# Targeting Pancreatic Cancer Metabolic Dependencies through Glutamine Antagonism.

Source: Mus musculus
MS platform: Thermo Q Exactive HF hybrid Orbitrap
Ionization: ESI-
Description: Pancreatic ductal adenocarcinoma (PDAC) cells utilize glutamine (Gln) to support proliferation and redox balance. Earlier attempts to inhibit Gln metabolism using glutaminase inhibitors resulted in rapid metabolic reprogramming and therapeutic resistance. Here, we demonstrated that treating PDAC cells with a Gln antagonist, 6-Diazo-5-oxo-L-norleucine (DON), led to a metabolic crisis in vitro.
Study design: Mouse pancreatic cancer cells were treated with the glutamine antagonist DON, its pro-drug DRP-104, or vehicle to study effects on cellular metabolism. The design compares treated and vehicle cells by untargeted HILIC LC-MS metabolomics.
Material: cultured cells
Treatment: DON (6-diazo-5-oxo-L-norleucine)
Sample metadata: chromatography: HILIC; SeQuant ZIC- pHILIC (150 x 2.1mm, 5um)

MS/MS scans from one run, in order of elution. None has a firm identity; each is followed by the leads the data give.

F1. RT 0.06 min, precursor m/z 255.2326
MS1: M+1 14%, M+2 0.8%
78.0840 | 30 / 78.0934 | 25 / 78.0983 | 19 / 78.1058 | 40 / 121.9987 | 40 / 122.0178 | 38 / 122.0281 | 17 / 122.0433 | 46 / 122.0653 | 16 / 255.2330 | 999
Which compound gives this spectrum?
Best ion formula, uncertain: C16H31O2-. A better scan would help confirm this.

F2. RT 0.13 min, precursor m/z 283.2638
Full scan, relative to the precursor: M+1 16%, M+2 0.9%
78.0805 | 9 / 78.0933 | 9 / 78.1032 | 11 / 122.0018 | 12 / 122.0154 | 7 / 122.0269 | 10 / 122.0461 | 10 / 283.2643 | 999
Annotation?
Best ion formula, uncertain: C18H35O2-.

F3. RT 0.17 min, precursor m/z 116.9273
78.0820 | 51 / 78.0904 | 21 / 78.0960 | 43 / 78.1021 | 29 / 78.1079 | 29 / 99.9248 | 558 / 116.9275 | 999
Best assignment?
Likely inorganic or metal-containing ion. A better scan would help confirm this.
